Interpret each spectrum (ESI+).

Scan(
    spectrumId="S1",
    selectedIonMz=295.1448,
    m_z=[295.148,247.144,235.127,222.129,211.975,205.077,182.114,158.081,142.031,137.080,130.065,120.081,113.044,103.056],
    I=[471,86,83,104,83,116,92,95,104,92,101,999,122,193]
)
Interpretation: Assigned ions: 130.065 C9H8N+, 120.081 C8H10N+. Best ion formula, uncertain: C18H19N2O2+. (p = 0.62). Retention 175 s.

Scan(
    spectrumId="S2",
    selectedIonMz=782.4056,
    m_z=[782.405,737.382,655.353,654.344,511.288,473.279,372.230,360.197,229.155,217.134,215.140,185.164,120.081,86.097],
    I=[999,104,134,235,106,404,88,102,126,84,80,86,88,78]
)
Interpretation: Mass differences fit CH3NO to 737.382. Small ions: 120.081 C8H10N+, 86.097 C5H12N+. Often a marker: 120.081 (phenylalanine immonium), 86.097 (leucine or isoleucine immonium); isomers are possible. No formula scored well. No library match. Retention 176 s.

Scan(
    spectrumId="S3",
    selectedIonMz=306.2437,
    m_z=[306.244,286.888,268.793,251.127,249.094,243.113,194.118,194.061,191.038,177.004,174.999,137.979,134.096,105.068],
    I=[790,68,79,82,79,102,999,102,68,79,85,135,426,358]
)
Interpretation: Best ion formula, uncertain: C19H32NO2+. (p = 0.82). Retention 206 s.

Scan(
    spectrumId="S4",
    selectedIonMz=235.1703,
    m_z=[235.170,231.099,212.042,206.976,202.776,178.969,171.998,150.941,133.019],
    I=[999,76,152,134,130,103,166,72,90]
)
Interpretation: Best ion formula, uncertain: C15H23O2+. A better scan would help confirm this. Retention 278 s.

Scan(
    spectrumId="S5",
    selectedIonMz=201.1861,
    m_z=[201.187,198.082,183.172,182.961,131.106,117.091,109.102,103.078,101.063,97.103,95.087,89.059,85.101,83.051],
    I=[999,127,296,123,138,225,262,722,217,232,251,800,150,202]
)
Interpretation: Small ions: 117.091 C6H13O2+, 85.101 C6H13+. No formula scored well. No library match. Retention 304 s.

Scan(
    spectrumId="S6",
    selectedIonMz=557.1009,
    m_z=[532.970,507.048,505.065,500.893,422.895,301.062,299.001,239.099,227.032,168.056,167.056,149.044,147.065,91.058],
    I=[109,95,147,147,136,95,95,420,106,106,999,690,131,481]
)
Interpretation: Likely siloxane background ion. (p = 0.95). Retention 584 s.

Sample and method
Organism listed for the study: Homo sapiens
MS platform: maXis
Extract: SPE, 100% methanol elution
Setting: anaerobic
Medium: tryptic soy broth
Material: culture supernatant
Method: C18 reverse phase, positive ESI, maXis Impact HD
Strain: Enterococcus faecalis ERV103
Data set: HMP cultures full set
Tags: bacteria, cultures, gut
